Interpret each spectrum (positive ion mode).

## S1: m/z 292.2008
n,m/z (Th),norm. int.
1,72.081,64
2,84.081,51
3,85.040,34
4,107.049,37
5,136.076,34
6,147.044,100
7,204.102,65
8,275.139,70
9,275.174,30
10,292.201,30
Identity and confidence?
Likely formula C16H25N3O2 ([M+H]+, ion C16H26N3O2+). (p = 0.78). RT = 1.0 min.
Ranked candidates for C16H25N3O2 [M+H]+: NCCCCNCCCNC(=O)C=Cc1ccc(O)cc1 (in silico): 6%; NCCCCNCCCNC(=O)C=Cc1cccc(O)c1 (in silico): 5%; CC(=O)c1cccc(C(=O)NCCCNCCCCN)c1 (in silico): 4%; p-Coumaroyl spermidine, NCCCNCCCCNC(=O)C=Cc1ccc(O)cc1: 4%; none of these: 81%
Annotated peaks: 72.081 = C4H10N+; 84.081 = C5H10N+; 85.040 = C3H5N2O+; 107.049 = C7H7O+; 136.076 = C8H10NO+; 147.044 = C9H7O2+; 204.102 = C12H14NO2+; 275.174 = C16H23N2O2+; 292.201 = C16H26N3O2+ precursor

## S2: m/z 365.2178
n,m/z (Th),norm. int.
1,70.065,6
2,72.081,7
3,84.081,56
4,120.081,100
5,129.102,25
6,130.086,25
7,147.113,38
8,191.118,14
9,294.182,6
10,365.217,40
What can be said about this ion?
Likely alanylphenylalanyllysine, CC(N)C(=O)NC(Cc1ccccc1)C(=O)NC(CCCCN)C(=O)O or a close isomer (C18H28N4O4, [M+H]+). (p = 0.73). RT = 1.1 min.
Ranked candidates for C18H28N4O4 [M+H]+: alanylphenylalanyllysine, CC(N)C(=O)NC(Cc1ccccc1)C(=O)NC(CCCCN)C(=O)O: 73%; Phe-Ala-Lys, CC(NC(=O)C(N)Cc1ccccc1)C(=O)NC(CCCCN)C(=O)O: 6%; none of these: 21%
Annotated peaks: 70.065 = C4H8N+; 72.081 = C4H10N+; 84.081 = C5H10N+; 120.081 = C8H10N+; 129.102 = C6H13N2O+; 130.086 = C6H12NO2+; 147.113 = C6H15N2O2+; 191.118 = C11H15N2O+; 365.217 = C18H29N4O4+ precursor

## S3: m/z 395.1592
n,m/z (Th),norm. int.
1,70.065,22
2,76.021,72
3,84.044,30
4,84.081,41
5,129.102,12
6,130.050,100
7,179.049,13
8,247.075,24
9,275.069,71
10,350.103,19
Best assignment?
By mass alone: 130.050 C5H8NO3+, 129.102 C6H13N2O+, 84.081 C5H10N+, 84.044 C4H6NO+, 70.065 C4H8N+. Formula: undetermined. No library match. RT = 1.4 min

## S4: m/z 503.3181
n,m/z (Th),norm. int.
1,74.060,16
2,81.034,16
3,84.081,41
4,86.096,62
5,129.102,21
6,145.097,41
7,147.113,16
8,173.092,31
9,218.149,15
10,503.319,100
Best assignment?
Likely formula C22H42N6O7 ([M+H]+, ion C22H43N6O7+). (p = 0.83). RT = 1.5 min.
Annotated peaks: 74.060 = C3H8NO+; 81.034 = C5H5O+; 84.081 = C5H10N+; 86.096 = C5H12N+; 129.102 = C6H13N2O+; 145.097 = C6H13N2O2+; 147.113 = C6H15N2O2+; 173.092 = C7H13N2O3+; 218.149 = C9H20N3O3+; 503.319 = C22H43N6O7+ precursor

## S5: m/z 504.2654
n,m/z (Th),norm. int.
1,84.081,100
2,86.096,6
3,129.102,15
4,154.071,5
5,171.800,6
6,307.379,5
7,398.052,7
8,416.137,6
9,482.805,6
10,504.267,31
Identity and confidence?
Likely formula C21H37N5O9 ([M+H]+, ion C21H38N5O9+). A better scan would help confirm this. (p = 0.91). RT = 2.5 min.
Ranked candidates for C21H37N5O9 [M+H]+: CC(C)CC(NC(=O)C(CCC(=O)O)NC(=O)C(CC(=O)O)NC(=O)C(N)CCCCN)C(=O)O: 30%; CCC(C)C(NC(=O)C(CCC(=O)O)NC(=O)C(CC(=O)O)NC(=O)C(N)CCCCN)C(=O)O (in silico): 5%; none of these: 65%
Annotated peaks: 84.081 = C5H10N+; 86.096 = C5H12N+; 129.102 = C6H13N2O+; 504.267 = C21H38N5O9+ precursor

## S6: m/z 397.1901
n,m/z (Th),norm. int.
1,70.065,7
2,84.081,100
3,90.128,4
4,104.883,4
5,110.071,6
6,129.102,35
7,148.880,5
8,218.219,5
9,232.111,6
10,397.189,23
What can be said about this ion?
By mass alone: 129.102 C6H13N2O+, 110.071 C5H8N3+, 84.081 C5H10N+, 70.065 C4H8N+. Ranked ion formulas (unconfirmed): C26H25N2O2+, score 0.23. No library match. RT = 2.8 min

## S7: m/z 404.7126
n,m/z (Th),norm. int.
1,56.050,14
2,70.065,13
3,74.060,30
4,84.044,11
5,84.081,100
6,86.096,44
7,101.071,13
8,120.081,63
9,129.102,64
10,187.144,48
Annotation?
By mass alone: 129.102 C6H13N2O+, 120.081 C8H10N+, 101.071 C4H9N2O+, 86.096 C5H12N+, 84.081 C5H10N+, 84.044 C4H6NO+, 74.060 C3H8NO+, 70.065 C4H8N+, 56.050 C3H6N+. Formula: undetermined. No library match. RT = 3.3 min

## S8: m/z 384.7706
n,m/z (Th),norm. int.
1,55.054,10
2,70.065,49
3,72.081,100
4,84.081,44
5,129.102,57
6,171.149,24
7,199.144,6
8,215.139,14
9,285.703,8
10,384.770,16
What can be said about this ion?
By mass alone: 171.149 C9H19N2O+, 129.102 C6H13N2O+, 84.081 C5H10N+, 72.081 C4H10N+, 70.065 C4H8N+, 55.054 C4H7+. Formula: undetermined. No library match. RT = 3.3 min

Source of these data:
Species: Mus musculus
MS platform: Q Exactive
Preparation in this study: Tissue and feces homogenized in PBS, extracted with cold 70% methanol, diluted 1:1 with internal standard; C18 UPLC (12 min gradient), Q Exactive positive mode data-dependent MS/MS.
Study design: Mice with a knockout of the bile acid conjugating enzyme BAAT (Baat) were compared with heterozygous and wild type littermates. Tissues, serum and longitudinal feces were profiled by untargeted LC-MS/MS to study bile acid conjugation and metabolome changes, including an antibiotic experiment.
Genotype: Baat knockout
Extract: 70% methanol
Material: duodenum
Title: BAAT knockout mouse metabolome
Keywords: Mouse, bile acid, BAAT
